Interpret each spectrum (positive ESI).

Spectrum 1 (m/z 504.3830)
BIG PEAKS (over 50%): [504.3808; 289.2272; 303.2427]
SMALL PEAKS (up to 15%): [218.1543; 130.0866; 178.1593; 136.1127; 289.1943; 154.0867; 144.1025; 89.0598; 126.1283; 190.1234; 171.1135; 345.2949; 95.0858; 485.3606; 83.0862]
Fragments with one fitting formula: 136.1127 C9H14N+, 130.0866 C6H12NO2+. Formula: undetermined. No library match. Eluted at 289 s.

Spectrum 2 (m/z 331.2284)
BIG PEAKS (over 50%): [313.2188 [C18H33O2S+]]
MID-SIZE PEAKS (15 to 50%): [331.2268 [precursor]]
SMALL PEAKS (up to 15%): [95.0856 [C7H11+]; 81.0702 [C6H9+]; 295.2068; 87.0264 [C4H7S+]; 296.2303; 109.1013 [C8H13+]; 271.2047; 83.0856 [C6H11+]; 211.1151; 93.0700 [C7H9+]; 268.1777; 121.1013 [C9H13+]; 97.1013 [C7H13+]; 171.1201 [C10H19S+]; 107.0856 [C8H11+]; 123.1169 [C9H15+]]
Likely formula C18H34O3S ([M+H]+, ion C18H35O3S+). Eluted at 298 s.
Structure candidates for C18H34O3S [M+H]+, most likely first: O=C(O)CCCCCCCC1CCC(CCCCCCO)S1 (in silico) 7%; 8-[3-[(2R)-2-hydroxyoctyl]thiiran-2-yl]octanoic acid, CCCCCCC(O)CC1SC1CCCCCCCC(=O)O 4%; something else 89%

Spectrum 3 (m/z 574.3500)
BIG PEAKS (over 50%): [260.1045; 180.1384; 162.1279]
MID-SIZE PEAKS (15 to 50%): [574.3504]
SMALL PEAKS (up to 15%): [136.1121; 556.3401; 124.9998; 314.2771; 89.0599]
Formula candidates: C29H53NO8P+ (96% of fragment height). Top candidate: [M+H]+ of C29H52NO8P. Assuming C29H53NO8P+: peaks explained: 556.3401 C29H51NO7P+, 260.1045 C11H19NO4P+, 180.1384 C11H18NO+, 162.1279 C11H16N+, 136.1121 C9H14N+. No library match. Eluted at 299 s.

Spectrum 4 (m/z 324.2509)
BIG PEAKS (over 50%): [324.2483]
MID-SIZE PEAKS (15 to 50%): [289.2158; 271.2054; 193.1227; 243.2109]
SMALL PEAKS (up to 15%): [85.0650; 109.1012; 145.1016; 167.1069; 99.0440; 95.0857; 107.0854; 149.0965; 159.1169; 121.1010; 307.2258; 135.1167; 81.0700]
Fragments with one fitting formula: 121.1010 C9H13+, 109.1012 C8H13+, 107.0854 C8H11+, 95.0857 C7H11+, 85.0650 C5H9O+, 81.0700 C6H9+. Formula: undetermined. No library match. Eluted at 304 s.

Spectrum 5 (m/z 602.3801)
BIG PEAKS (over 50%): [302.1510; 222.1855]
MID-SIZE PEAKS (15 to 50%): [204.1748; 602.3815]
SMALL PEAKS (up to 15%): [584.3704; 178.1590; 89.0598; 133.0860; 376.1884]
Formula candidates: C31H57NO8P+ (100% of fragment height); C33H52N3O7+ (100% of fragment height). Top candidate: [M+H]+ of C31H56NO8P. Assuming C31H57NO8P+: peaks explained: 584.3704 C31H55NO7P+, 302.1510 C14H25NO4P+, 222.1855 C14H24NO+, 204.1748 C14H22N+. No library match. Eluted at 304 s.

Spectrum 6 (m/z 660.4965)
BIG PEAKS (over 50%): [89.0598; 133.0859]
MID-SIZE PEAKS (15 to 50%): [85.1013 [C6H13+]; 177.1124]
SMALL PEAKS (up to 15%): [87.0442 [C4H7O2+]; 117.0908 [C6H13O2+]; 184.1122 [C13H14N+]; 332.1248 [C14H23NO6P+]; 660.4926 [precursor]; 83.0856 [C6H11+]; 447.3456; 643.4625; 154.0861 [C8H12NO2+]; 229.2162 [C14H29O2+]; 252.1598 [C14H22NO3+]; 234.1490 [C14H20NO2+]; 221.1390; 273.2415 [C16H33O3+]]
Tentative composition C36H71NO7P+. This ion alone may not settle the call. Eluted at 305 s.

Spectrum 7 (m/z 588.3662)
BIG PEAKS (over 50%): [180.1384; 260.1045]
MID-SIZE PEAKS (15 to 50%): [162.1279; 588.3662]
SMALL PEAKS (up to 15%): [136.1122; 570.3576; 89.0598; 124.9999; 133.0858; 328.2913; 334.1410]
Formula candidates: C30H55NO8P+ (97% of fragment height). Top candidate: [M+H]+ of C30H54NO8P. Assuming C30H55NO8P+: fragments: 570.3576 C30H53NO7P+, 260.1045 C11H19NO4P+, 180.1384 C11H18NO+, 162.1279 C11H16N+, 136.1122 C9H14N+. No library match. Eluted at 307 s.

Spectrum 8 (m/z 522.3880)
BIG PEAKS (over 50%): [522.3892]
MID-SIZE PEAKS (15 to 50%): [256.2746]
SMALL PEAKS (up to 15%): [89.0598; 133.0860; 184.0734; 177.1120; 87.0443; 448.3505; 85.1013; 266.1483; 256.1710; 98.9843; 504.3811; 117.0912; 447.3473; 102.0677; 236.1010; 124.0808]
Fragments with one fitting formula: 133.0860 C6H13O3+, 89.0598 C4H9O2+, 87.0443 C4H7O2+, 85.1013 C6H13+. Formula: undetermined. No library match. Eluted at 309 s.

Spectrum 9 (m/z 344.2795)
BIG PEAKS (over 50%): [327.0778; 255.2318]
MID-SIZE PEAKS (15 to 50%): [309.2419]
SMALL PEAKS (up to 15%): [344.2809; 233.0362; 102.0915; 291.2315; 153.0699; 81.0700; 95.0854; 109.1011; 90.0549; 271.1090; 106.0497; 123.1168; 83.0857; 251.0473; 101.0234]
Tentative composition C19H38NO4+. Eluted at 311 s.

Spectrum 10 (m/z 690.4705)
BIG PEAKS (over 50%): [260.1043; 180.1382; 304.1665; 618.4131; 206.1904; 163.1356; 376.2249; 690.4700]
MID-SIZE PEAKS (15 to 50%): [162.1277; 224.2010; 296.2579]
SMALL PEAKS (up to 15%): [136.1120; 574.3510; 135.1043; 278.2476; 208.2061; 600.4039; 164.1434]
Formula candidates: C36H69NO9P+ (100% of fragment height); C43H64NO6+ (98% of fragment height). Top candidate: [M+H]+ of C36H68NO9P. Assuming C36H69NO9P+: fragments: 618.4131 C32H61NO8P+, 600.4039 C32H59NO7P+, 574.3510 C29H53NO8P+, 376.2249 C18H35NO5P+, 304.1665 C14H27NO4P+, 296.2579 C18H34NO2+, 278.2476 C18H32NO+, 260.1043 C11H19NO4P+, 224.2010 C14H26NO+, 208.2061 C14H26N+, 206.1904 C14H24N+, 180.1382 C11H18NO+, 164.1434 C11H18N+, 162.1277 C11H16N+, 136.1120 C9H14N+. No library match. Eluted at 313 s.

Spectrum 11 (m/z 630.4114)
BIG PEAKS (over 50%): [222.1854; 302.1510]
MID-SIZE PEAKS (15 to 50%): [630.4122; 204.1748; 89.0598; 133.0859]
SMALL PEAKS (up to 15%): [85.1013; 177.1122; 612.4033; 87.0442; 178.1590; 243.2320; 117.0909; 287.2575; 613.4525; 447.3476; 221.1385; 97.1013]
Formula candidates: C33H61NO8P+ (98% of fragment height); C35H56N3O7+ (98% of fragment height). Top candidate: [M+H]+ of C33H60NO8P. Assuming C33H61NO8P+: fragments: 612.4033 C33H59NO7P+, 302.1510 C14H25NO4P+, 222.1854 C14H24NO+, 204.1748 C14H22N+, 87.0442 C4H7O2+, 85.1013 C6H13+. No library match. Eluted at 319 s.

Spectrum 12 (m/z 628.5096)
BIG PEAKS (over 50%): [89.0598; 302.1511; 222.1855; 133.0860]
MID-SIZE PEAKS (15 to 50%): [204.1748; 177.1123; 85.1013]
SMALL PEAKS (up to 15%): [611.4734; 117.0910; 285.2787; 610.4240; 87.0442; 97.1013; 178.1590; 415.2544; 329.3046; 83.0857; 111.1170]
Fragments with one fitting formula: 133.0860 C6H13O3+, 117.0910 C6H13O2+, 97.1013 C7H13+, 89.0598 C4H9O2+, 87.0442 C4H7O2+, 85.1013 C6H13+. Formula: undetermined. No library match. Eluted at 343 s.

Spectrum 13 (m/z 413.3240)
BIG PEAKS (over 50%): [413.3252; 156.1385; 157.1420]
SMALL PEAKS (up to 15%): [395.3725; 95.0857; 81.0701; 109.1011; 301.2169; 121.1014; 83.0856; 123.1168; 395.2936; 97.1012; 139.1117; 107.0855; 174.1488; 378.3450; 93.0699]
Composition C22H46NaO5+; not identified further. This ion alone may not settle the call. Much of the strong signal is not assigned to this ion. Eluted at 346 s.

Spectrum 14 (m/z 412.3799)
BIG PEAKS (over 50%): [156.1385 [C9H18NO+]]
MID-SIZE PEAKS (15 to 50%): [394.3626; 377.3422 [C25H45O2+]; 95.0856 [C7H11+]]
SMALL PEAKS (up to 15%): [109.1013 [C8H13+]; 81.0701 [C6H9+]; 123.1168 [C9H15+]; 83.0857 [C6H11+]; 97.1012 [C7H13+]; 159.1168 [C12H15+]; 175.1118 [C12H15O+]; 185.1538 [C11H21O2+]; 107.0856 [C8H11+]; 121.1010 [C9H13+]; 174.1490 [C9H20NO2+]; 93.0700 [C7H9+]; 147.1167 [C11H15+]; 135.1172 [C10H15+]]
Tentative composition C25H50NO3+. Eluted at 347 s.

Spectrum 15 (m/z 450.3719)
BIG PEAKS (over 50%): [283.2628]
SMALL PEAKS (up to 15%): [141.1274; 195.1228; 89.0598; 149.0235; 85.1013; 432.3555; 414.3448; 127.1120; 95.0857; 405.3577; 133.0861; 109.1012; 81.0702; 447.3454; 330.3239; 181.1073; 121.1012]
Fragments with one fitting formula: 127.1120 C8H15O+, 95.0857 C7H11+, 89.0598 C4H9O2+, 85.1013 C6H13+. Formula: undetermined. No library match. Eluted at 349 s.

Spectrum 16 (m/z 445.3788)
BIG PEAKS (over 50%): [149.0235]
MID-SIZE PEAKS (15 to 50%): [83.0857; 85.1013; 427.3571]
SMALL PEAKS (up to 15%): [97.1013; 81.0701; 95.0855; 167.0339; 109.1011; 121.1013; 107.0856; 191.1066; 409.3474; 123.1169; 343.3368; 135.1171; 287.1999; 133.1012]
Fragments with one fitting formula: 121.1013 C9H13+, 109.1011 C8H13+, 107.0856 C8H11+, 97.1013 C7H13+, 95.0855 C7H11+, 85.1013 C6H13+, 83.0857 C6H11+, 81.0701 C6H9+. Formula: undetermined. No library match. Eluted at 355 s.

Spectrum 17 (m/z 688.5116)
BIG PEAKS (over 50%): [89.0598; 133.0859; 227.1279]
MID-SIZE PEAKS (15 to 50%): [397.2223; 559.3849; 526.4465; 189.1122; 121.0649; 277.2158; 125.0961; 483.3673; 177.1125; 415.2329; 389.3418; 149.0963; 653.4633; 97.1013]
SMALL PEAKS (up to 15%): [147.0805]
Fragments with one fitting formula: 149.0963 C10H13O+, 125.0961 C8H13O+, 121.0649 C8H9O+, 97.1013 C7H13+, 89.0598 C4H9O2+. Formula: undetermined. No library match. Eluted at 356 s.

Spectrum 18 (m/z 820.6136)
BIG PEAKS (over 50%): [89.0598; 133.0860]
MID-SIZE PEAKS (15 to 50%): [177.1123; 389.3419 [C26H45O2+]; 87.0442 [C4H7O2+]]
SMALL PEAKS (up to 15%): [277.2160 [C18H29O2+]; 147.0805 [C10H11O+]; 149.0963 [C10H13O+]; 261.2208 [C18H29O+]; 121.0648 [C8H9O+]; 820.6135 [precursor]; 259.2057 [C18H27O+]; 275.2368 [C19H31O+]; 131.0705 [C6H11O3+]; 163.1116 [C11H15O+]; 803.5861 [C44H83O12+]; 691.4636 [C36H67O12+]; 165.0912 [C10H13O2+]]
Likely formula C44H82O12 ([M+NH4]+, ion C44H86NO12+). Eluted at 357 s.
Structure candidates for C44H82O12 [M+NH4]+, most likely first: CC(C)(C)CC(C)(C)c1ccc(OCCOCCOCCOCCOCCOCCOCCOCCOCCOCCOCCO)c(C(C)(C)CC(C)(C)C)c1 (in silico) 10%; something else 90%

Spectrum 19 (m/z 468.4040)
BIG PEAKS (over 50%): [227.1279 [C12H19O4+]]
MID-SIZE PEAKS (15 to 50%): [121.0648 [C8H9O+]; 165.0911 [C10H13O2+]; 89.0598; 133.0859; 339.2531 [C20H35O4+]]
SMALL PEAKS (up to 15%): [139.0754 [C8H11O2+]; 93.0700 [C7H9+]; 447.3467; 277.2158; 147.0805; 209.1174; 109.1012; 95.0491; 183.1018; 123.1168; 95.0856; 81.0701]
Tentative composition C28H54NO4+. Eluted at 360 s.

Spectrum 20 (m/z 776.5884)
BIG PEAKS (over 50%): [89.0598; 133.0859]
MID-SIZE PEAKS (15 to 50%): [177.1123; 389.3415 [C26H45O2+]; 277.2158 [C18H29O2+]; 87.0442 [C4H7O2+]]
SMALL PEAKS (up to 15%): [121.0648 [C8H9O+]; 147.0805 [C10H11O+]; 647.4365 [C34H63O11+]; 135.0804 [C9H11O+]; 149.0962 [C10H13O+]; 259.2055 [C18H27O+]; 776.5878 [precursor]; 163.1119 [C11H15O+]; 131.0704 [C6H11O3+]; 165.0910 [C10H13O2+]; 233.1900 [C16H25O+]; 261.2212 [C18H29O+]]
Likely formula C42H78O11 ([M+NH4]+, ion C42H82NO11+). Eluted at 360 s.

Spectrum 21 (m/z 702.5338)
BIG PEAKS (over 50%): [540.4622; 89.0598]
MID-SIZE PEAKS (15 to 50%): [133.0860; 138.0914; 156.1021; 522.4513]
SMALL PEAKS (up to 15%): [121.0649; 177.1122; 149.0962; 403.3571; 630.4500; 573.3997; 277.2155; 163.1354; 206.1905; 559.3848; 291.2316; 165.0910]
Fragments with one fitting formula: 156.1021 C8H14NO2+, 149.0962 C10H13O+, 121.0649 C8H9O+, 89.0598 C4H9O2+. Formula: undetermined. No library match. Eluted at 366 s.

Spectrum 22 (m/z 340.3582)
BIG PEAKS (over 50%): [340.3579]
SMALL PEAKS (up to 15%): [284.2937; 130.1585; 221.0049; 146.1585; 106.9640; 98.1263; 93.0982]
Tentative composition C22H46NO+. Eluted at 381 s.

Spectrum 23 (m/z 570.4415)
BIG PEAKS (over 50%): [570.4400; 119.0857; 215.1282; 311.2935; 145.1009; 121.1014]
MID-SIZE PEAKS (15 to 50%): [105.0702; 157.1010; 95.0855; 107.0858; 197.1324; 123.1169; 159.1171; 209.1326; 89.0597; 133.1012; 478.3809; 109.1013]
Fragments with one fitting formula: 159.1171 C12H15+, 157.1010 C12H13+, 145.1009 C11H13+, 133.1012 C10H13+, 123.1169 C9H15+, 121.1014 C9H13+, 119.0857 C9H11+, 109.1013 C8H13+, 107.0858 C8H11+, 105.0702 C8H9+, 95.0855 C7H11+, 89.0597 C4H9O2+. Formula: undetermined. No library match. Eluted at 384 s.

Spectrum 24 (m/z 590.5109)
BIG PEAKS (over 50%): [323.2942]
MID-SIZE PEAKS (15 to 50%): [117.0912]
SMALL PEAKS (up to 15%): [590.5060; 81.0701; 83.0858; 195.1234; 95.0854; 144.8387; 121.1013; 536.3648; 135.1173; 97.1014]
Fragments with one fitting formula: 117.0912 C6H13O2+, 83.0858 C6H11+, 81.0701 C6H9+. Formula candidates: C32H68N3O6+ (89% of fragment height). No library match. Eluted at 384 s.

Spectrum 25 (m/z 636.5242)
BIG PEAKS (over 50%): [395.3675]
MID-SIZE PEAKS (15 to 50%): [413.3781 [C29H49O+]; 199.1692 [C12H23O2+]; 159.1170 [C12H15+]; 189.1122 [C9H17O4+]]
SMALL PEAKS (up to 15%): [95.0856 [C7H11+]; 173.1326 [C13H17+]; 213.1637 [C16H21+]; 81.0701 [C6H9+]; 133.1013 [C10H13+]; 201.1638 [C15H21+]; 255.2107 [C19H27+]; 97.1013 [C7H13+]; 109.1012 [C8H13+]; 105.0700 [C8H9+]; 161.1329 [C12H17+]; 241.1952 [C18H25+]; 145.1015 [C11H13+]]
Tentative composition C38H70NO6+. Eluted at 389 s.

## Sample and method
Source: Amycolatopsis
Acquired on: Q-Exactive
Study design: Non-targeted MS/MS profiling of extracts from Amycolatopsis cell cultures, with blank runs included.
Preparation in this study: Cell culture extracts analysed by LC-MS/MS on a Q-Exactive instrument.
Method: Q-Exactive LC-MS/MS
Material: cell culture extract
Study: Amycolatopsis Extracts
